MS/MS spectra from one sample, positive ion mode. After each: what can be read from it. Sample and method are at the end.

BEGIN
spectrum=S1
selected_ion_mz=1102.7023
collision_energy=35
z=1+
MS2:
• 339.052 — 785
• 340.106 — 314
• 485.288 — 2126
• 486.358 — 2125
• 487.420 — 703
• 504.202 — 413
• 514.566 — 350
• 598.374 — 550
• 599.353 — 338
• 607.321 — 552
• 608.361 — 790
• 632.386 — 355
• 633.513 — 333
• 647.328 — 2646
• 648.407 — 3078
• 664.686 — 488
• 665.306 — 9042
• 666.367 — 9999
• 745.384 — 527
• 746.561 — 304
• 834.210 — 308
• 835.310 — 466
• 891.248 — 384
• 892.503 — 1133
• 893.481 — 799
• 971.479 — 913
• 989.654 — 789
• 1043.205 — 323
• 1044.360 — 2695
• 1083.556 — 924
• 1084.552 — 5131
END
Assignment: Tentatively Aureobasidin A, CCC(C)C1NC(=O)C2CCCN2C(=O)C(Cc2ccccc2)N(C)C(=O)C(Cc2ccccc2)NC(=O)C(C(C)C)N(C)C(=O)C(C(C)CC)OC(=O)C(C(C)(C)O)N(C)C(=O)C(CC(C)C)NC(=O)C(C(C)C)N(C)C1=O or a related isomer (C60H92N8O11, [M+H]+). What was isolated is the M+1 isotope of that ion. Estimated probability 0.52. RT 3363 s.

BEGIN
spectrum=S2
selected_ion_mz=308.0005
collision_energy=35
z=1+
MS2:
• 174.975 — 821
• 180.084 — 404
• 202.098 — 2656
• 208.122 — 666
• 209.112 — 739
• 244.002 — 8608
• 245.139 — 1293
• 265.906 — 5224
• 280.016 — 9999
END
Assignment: Reads as inorganic or metal-containing ion. This scan alone may not settle the call. Estimated probability 0.78. RT 3364 s.

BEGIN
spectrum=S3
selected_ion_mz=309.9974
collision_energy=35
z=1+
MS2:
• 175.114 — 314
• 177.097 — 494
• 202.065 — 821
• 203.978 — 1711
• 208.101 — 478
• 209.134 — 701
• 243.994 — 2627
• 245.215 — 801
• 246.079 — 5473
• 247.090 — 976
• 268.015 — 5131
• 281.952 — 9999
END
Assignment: Reads as inorganic or metal-containing ion. This scan alone may not settle the call. Estimated probability 0.78. RT 3364 s.

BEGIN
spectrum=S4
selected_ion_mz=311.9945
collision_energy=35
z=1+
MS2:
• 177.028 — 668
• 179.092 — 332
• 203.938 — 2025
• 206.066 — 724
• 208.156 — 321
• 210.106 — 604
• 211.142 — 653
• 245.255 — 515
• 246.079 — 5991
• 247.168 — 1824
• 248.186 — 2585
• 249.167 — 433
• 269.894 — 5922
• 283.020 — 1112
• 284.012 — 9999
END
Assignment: Reads as inorganic or metal-containing ion. This scan alone may not settle the call. Estimated probability 0.78. RT 3364 s.

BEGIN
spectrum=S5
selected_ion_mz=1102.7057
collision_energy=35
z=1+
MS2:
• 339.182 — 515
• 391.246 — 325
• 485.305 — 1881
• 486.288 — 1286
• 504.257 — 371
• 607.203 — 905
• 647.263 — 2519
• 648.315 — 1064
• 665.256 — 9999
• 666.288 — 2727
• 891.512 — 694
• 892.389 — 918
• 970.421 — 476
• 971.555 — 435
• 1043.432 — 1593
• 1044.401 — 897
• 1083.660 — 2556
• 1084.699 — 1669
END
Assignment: Tentatively Aureobasidin A, CCC(C)C1NC(=O)C2CCCN2C(=O)C(Cc2ccccc2)N(C)C(=O)C(Cc2ccccc2)NC(=O)C(C(C)C)N(C)C(=O)C(C(C)CC)OC(=O)C(C(C)(C)O)N(C)C(=O)C(CC(C)C)NC(=O)C(C(C)C)N(C)C1=O or a related isomer (C60H92N8O11, [M+H]+). What was isolated is the M+1 isotope of that ion. Estimated probability 0.52. RT 3365 s.

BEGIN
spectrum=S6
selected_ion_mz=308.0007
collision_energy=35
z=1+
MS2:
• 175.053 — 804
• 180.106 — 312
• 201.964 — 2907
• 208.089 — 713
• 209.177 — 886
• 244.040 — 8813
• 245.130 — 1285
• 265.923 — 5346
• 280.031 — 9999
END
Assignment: Reads as inorganic or metal-containing ion. This scan alone may not settle the call. Estimated probability 0.78. RT 3366 s.

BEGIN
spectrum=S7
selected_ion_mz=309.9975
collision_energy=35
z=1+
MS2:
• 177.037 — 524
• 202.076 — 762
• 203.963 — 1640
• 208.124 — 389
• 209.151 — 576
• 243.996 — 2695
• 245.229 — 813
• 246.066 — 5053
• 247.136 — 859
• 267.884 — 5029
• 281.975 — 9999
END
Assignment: Reads as inorganic or metal-containing ion. This scan alone may not settle the call. Estimated probability 0.78. RT 3366 s.

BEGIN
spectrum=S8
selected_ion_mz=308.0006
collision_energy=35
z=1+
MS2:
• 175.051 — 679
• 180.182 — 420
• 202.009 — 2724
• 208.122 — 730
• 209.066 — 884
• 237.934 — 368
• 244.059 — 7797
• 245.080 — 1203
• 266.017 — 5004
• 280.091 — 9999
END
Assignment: Reads as inorganic or metal-containing ion. This scan alone may not settle the call. Estimated probability 0.78. RT 3367 s.

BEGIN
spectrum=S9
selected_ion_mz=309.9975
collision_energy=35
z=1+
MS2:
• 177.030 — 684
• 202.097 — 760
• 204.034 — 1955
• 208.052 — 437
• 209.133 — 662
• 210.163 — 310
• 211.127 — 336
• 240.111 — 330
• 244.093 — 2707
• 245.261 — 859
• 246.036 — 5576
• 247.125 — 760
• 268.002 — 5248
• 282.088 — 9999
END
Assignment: Reads as inorganic or metal-containing ion. This scan alone may not settle the call. Estimated probability 0.78. RT 3367 s.

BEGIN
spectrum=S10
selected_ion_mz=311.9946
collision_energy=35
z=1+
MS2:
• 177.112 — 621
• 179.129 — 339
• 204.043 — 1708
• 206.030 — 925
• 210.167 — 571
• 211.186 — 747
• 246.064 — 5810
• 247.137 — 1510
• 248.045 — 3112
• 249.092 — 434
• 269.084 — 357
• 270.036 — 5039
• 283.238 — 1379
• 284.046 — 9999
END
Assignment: Reads as inorganic or metal-containing ion. This scan alone may not settle the call. Estimated probability 0.78. RT 3367 s.

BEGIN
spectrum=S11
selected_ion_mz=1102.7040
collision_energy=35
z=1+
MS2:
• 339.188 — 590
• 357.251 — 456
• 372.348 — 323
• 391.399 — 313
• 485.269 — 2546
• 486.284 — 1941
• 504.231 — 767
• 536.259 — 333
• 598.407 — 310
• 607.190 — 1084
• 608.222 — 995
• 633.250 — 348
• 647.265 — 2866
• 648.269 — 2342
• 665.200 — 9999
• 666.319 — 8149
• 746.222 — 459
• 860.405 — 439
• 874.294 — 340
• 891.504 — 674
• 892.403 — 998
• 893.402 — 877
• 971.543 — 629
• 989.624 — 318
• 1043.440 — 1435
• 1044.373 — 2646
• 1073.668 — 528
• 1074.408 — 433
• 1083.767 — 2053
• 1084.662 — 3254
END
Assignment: Tentatively Aureobasidin A, CCC(C)C1NC(=O)C2CCCN2C(=O)C(Cc2ccccc2)N(C)C(=O)C(Cc2ccccc2)NC(=O)C(C(C)C)N(C)C(=O)C(C(C)CC)OC(=O)C(C(C)(C)O)N(C)C(=O)C(CC(C)C)NC(=O)C(C(C)C)N(C)C1=O or a related isomer (C60H92N8O11, [M+H]+). Class: Peptidomimetics. What was isolated is the M+1 isotope of that ion. Estimated probability 0.52. RT 3368 s.

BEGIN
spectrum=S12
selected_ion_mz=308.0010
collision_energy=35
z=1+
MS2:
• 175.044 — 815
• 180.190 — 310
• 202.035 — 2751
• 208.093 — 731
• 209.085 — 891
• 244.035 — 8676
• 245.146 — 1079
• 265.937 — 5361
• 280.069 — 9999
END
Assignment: Reads as inorganic or metal-containing ion. This scan alone may not settle the call. Estimated probability 0.78. RT 3369 s.

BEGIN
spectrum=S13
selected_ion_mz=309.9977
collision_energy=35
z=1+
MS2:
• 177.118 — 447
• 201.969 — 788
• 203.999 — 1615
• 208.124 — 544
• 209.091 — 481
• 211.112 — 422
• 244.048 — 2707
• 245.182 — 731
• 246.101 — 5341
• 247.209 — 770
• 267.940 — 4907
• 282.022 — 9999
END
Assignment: Reads as inorganic or metal-containing ion. This scan alone may not settle the call. Estimated probability 0.78. RT 3369 s.

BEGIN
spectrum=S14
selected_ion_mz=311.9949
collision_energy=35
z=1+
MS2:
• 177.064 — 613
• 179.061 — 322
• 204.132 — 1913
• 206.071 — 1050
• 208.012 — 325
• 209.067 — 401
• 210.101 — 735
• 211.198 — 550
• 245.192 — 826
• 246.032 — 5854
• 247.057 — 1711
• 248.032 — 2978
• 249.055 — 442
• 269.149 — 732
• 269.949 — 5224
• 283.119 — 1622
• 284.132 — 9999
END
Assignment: Reads as inorganic or metal-containing ion. This scan alone may not settle the call. Estimated probability 0.78. RT 3369 s.

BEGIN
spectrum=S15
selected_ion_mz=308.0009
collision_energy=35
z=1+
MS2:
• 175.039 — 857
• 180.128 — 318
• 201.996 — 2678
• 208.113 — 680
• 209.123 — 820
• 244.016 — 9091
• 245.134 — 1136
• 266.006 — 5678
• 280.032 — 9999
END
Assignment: Reads as inorganic or metal-containing ion. This scan alone may not settle the call. Estimated probability 0.78. RT 3370 s.

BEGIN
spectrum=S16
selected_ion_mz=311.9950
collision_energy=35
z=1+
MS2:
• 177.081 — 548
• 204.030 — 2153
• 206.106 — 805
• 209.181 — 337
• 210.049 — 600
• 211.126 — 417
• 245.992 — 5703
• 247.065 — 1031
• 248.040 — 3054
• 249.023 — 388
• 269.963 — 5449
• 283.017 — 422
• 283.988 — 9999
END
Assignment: Reads as inorganic or metal-containing ion. Estimated probability 0.80. RT 3370 s.

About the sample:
Organism listed for the study: Brassica oleracea var. capitata
Instrument: LTQ-FT (Thermo Fisher Scientific)
Run details: cultivar: Kinkei201gou; organism: Brassica oleracea var. capitata; tissue: leaf
Dataset: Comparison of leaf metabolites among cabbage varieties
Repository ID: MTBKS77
